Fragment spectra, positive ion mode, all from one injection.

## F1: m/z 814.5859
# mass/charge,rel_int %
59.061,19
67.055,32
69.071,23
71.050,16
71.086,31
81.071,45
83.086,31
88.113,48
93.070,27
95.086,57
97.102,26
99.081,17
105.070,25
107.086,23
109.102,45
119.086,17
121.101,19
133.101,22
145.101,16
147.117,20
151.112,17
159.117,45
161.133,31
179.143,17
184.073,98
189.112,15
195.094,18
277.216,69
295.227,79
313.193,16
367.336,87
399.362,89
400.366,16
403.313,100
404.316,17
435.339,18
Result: Low-mass fragments fit 159.117 C12H15+, 147.117 C11H15+, 145.101 C11H13+, 133.101 C10H13+, 121.101 C9H13+, 119.086 C9H11+, 109.102 C8H13+, 107.086 C8H11+, 105.070 C8H9+, 97.102 C7H13+, 95.086 C7H11+, 93.070 C7H9+, 88.113 C5H14N+, 83.086 C6H11+, 81.071 C6H9+, 71.086 C5H11+, 69.071 C5H9+, 67.055 C5H7+, 59.061 C2H7N2+. RT = 11.5 min

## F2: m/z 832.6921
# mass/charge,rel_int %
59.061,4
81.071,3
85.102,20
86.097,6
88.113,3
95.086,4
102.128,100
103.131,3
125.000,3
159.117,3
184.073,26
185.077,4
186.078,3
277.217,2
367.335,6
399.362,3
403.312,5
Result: Low-mass fragments fit 102.128 C6H16N+, 86.097 C5H12N+, 85.102 C6H13+. RT = 11.5 min

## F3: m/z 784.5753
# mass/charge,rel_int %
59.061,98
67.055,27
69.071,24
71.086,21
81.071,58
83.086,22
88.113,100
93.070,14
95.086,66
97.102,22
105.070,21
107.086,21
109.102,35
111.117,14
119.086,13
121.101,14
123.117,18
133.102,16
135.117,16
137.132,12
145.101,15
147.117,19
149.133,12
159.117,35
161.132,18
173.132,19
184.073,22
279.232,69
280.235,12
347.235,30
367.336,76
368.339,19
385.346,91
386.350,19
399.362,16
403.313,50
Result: Low-mass fragments fit 159.117 C12H15+, 149.133 C11H17+, 147.117 C11H15+, 145.101 C11H13+, 135.117 C10H15+, 133.102 C10H13+, 123.117 C9H15+, 121.101 C9H13+, 119.086 C9H11+, 111.117 C8H15+, 109.102 C8H13+, 107.086 C8H11+, 105.070 C8H9+, 97.102 C7H13+, 95.086 C7H11+, 93.070 C7H9+, 88.113 C5H14N+, 83.086 C6H11+, 81.071 C6H9+, 71.086 C5H11+, 69.071 C5H9+, 67.055 C5H7+, 59.061 C2H7N2+. RT = 11.5 min

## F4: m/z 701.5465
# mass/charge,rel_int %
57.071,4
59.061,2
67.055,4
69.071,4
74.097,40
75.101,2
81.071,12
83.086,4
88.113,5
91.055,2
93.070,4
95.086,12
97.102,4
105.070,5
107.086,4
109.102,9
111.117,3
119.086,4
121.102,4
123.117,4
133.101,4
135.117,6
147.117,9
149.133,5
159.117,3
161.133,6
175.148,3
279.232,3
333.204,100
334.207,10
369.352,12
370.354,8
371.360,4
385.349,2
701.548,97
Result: Likely formula C45H74O4 ([M+Na]+, ion C45H74NaO4+). Likely class: Steroids and steroid derivatives. This ion alone may not settle the call. Confidence 0.81. RT = 11.5 min.
Assigned peaks: 701.548: C45H74NaO4+ (precursor) | 333.204: C18H30NaO4+ | 161.133: C12H17+ | 149.133: C11H17+ | 147.117: C11H15+ | 135.117: C10H15+ | 133.101: C10H13+ | 109.102: C8H13+ | 105.070: C8H9+ | 95.086: C7H11+ | 83.086: C6H11+ | 81.071: C6H9+ | 67.055: C5H7+

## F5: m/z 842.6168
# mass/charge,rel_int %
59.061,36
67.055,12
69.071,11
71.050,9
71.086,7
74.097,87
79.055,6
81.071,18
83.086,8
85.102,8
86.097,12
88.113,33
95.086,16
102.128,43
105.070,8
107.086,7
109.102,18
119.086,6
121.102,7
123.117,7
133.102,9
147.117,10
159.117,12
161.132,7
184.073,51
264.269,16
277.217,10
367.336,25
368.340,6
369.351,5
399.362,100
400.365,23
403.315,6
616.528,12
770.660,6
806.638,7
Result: Low-mass fragments fit 159.117 C12H15+, 133.102 C10H13+, 123.117 C9H15+, 121.102 C9H13+, 119.086 C9H11+, 109.102 C8H13+, 107.086 C8H11+, 105.070 C8H9+, 102.128 C6H16N+, 95.086 C7H11+, 88.113 C5H14N+, 86.097 C5H12N+, 85.102 C6H13+, 83.086 C6H11+, 81.071 C6H9+, 79.055 C6H7+, 74.097 C4H12N+, 71.086 C5H11+, 69.071 C5H9+, 67.055 C5H7+, 59.061 C2H7N2+. RT = 11.5 min

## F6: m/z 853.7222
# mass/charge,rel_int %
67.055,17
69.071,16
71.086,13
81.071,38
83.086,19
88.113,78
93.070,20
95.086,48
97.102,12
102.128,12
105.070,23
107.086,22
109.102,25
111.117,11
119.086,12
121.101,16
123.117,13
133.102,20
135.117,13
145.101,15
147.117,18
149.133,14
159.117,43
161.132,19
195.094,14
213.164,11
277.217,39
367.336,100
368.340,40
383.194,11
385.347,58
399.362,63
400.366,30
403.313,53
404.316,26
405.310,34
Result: Tentative composition C53H98NaO6+. A better scan would help confirm this. Confidence 0.81. RT = 11.5 min.
Assigned peaks: 213.164: C16H21+ | 161.132: C12H17+ | 159.117: C12H15+ | 149.133: C11H17+ | 147.117: C11H15+ | 145.101: C11H13+ | 135.117: C10H15+ | 133.102: C10H13+ | 123.117: C9H15+ | 121.101: C9H13+ | 119.086: C9H11+ | 111.117: C8H15+ | 109.102: C8H13+ | 107.086: C8H11+ | 105.070: C8H9+ | 97.102: C7H13+ | 95.086: C7H11+ | 93.070: C7H9+ | 83.086: C6H11+ | 81.071: C6H9+ | 71.086: C5H11+ | 69.071: C5H9+ | 67.055: C5H7+

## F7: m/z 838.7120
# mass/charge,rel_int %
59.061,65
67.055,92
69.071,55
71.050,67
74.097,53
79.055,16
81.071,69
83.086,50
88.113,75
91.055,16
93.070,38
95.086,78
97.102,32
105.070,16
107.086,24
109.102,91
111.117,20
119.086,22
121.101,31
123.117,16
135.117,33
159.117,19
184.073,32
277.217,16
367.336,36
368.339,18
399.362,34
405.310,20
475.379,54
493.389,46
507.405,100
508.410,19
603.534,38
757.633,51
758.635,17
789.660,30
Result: Low-mass fragments fit 159.117 C12H15+, 135.117 C10H15+, 123.117 C9H15+, 121.101 C9H13+, 119.086 C9H11+, 111.117 C8H15+, 109.102 C8H13+, 107.086 C8H11+, 105.070 C8H9+, 97.102 C7H13+, 95.086 C7H11+, 93.070 C7H9+, 91.055 C7H7+, 88.113 C5H14N+, 83.086 C6H11+, 81.071 C6H9+, 79.055 C6H7+, 74.097 C4H12N+, 69.071 C5H9+, 67.055 C5H7+, 59.061 C2H7N2+. RT = 11.5 min

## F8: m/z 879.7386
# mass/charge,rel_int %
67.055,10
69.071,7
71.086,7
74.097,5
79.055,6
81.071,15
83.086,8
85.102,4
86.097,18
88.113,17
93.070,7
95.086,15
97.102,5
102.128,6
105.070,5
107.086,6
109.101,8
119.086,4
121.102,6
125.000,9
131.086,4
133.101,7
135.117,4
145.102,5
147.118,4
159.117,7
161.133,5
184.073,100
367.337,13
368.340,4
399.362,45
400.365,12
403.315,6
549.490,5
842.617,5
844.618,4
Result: Low-mass fragments fit 159.117 C12H15+, 133.101 C10H13+, 121.102 C9H13+, 109.101 C8H13+, 107.086 C8H11+, 105.070 C8H9+, 102.128 C6H16N+, 95.086 C7H11+, 93.070 C7H9+, 88.113 C5H14N+, 86.097 C5H12N+, 83.086 C6H11+, 81.071 C6H9+, 79.055 C6H7+, 71.086 C5H11+, 69.071 C5H9+, 67.055 C5H7+. RT = 11.5 min

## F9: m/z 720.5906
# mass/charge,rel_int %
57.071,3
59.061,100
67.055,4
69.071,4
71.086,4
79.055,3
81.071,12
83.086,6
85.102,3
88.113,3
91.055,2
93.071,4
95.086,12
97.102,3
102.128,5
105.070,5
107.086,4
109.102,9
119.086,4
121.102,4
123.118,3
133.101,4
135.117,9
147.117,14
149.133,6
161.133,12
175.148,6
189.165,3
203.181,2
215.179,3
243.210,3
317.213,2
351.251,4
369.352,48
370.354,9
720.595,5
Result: Tentative composition C47H78NO4+. This spectrum alone may not be enough to confirm it. Some main peaks are unassigned, so the spectrum may be mixed. RT = 11.6 min

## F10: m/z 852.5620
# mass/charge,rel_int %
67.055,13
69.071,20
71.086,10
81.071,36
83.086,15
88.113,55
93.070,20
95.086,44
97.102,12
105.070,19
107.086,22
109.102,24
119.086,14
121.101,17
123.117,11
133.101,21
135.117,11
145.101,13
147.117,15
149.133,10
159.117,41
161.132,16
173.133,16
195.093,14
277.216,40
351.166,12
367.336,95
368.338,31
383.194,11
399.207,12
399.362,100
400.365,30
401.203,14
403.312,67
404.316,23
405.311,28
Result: Low-mass fragments fit 135.117 C10H15+, 133.101 C10H13+, 123.117 C9H15+, 121.101 C9H13+, 119.086 C9H11+, 109.102 C8H13+, 107.086 C8H11+, 105.070 C8H9+, 97.102 C7H13+, 95.086 C7H11+, 93.070 C7H9+, 88.113 C5H14N+, 83.086 C6H11+, 81.071 C6H9+, 71.086 C5H11+, 69.071 C5H9+, 67.055 C5H7+. RT = 11.6 min

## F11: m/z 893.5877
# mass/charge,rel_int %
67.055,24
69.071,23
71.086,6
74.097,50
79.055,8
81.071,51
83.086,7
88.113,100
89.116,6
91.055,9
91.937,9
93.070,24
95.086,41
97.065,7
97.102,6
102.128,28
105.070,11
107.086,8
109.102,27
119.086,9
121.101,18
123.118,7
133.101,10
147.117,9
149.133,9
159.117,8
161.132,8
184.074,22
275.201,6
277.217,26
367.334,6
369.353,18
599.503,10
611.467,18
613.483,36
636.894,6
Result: Low-mass fragments fit 159.117 C12H15+, 149.133 C11H17+, 147.117 C11H15+, 133.101 C10H13+, 123.118 C9H15+, 121.101 C9H13+, 119.086 C9H11+, 109.102 C8H13+, 107.086 C8H11+, 105.070 C8H9+, 102.128 C6H16N+, 97.102 C7H13+, 95.086 C7H11+, 93.070 C7H9+, 91.055 C7H7+, 88.113 C5H14N+, 83.086 C6H11+, 81.071 C6H9+, 79.055 C6H7+, 74.097 C4H12N+, 71.086 C5H11+, 69.071 C5H9+, 67.055 C5H7+. RT = 11.6 min

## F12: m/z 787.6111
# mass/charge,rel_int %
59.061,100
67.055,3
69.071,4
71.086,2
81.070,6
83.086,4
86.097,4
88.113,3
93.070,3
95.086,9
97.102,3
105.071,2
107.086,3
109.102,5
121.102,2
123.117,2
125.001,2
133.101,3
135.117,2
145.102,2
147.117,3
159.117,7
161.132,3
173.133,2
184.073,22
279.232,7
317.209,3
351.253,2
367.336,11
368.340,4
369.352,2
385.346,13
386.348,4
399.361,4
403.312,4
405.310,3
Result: Low-mass fragments fit 109.102 C8H13+, 95.086 C7H11+, 81.070 C6H9+, 59.061 C2H7N2+. RT = 11.6 min

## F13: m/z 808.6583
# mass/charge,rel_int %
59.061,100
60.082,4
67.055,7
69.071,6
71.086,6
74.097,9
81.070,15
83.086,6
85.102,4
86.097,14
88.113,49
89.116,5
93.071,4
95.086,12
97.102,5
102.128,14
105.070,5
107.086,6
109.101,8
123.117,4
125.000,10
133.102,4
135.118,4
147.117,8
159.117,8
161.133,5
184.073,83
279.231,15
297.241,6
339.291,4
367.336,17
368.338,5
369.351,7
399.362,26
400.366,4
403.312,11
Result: Low-mass fragments fit 109.101 C8H13+, 107.086 C8H11+, 105.070 C8H9+, 102.128 C6H16N+, 97.102 C7H13+, 95.086 C7H11+, 88.113 C5H14N+, 86.097 C5H12N+, 83.086 C6H11+, 81.070 C6H9+, 74.097 C4H12N+, 71.086 C5H11+, 69.071 C5H9+, 67.055 C5H7+, 59.061 C2H7N2+. RT = 11.6 min

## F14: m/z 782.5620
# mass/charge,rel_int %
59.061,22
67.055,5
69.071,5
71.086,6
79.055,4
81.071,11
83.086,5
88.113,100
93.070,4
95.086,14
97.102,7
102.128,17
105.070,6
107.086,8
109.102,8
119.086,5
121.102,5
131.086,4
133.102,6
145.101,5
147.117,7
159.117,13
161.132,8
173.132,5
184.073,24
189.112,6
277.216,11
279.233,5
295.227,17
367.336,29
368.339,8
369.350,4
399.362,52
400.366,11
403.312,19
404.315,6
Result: Low-mass fragments fit 159.117 C12H15+, 147.117 C11H15+, 145.101 C11H13+, 133.102 C10H13+, 109.102 C8H13+, 107.086 C8H11+, 105.070 C8H9+, 102.128 C6H16N+, 97.102 C7H13+, 95.086 C7H11+, 88.113 C5H14N+, 83.086 C6H11+, 81.071 C6H9+, 71.086 C5H11+, 69.071 C5H9+, 59.061 C2H7N2+. RT = 11.6 min

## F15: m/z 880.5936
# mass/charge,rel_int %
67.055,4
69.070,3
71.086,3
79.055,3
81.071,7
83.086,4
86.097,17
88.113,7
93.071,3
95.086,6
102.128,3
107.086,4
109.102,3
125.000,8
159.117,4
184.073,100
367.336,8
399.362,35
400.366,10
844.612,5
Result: Low-mass fragments fit 95.086 C7H11+, 88.113 C5H14N+, 86.097 C5H12N+, 81.071 C6H9+. RT = 11.6 min

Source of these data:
Species: Homo sapiens
Preparation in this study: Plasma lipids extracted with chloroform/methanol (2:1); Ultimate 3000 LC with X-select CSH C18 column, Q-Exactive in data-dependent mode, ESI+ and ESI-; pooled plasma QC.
Material: plasma
Extract: chloroform/methanol (2:1)
Dataset: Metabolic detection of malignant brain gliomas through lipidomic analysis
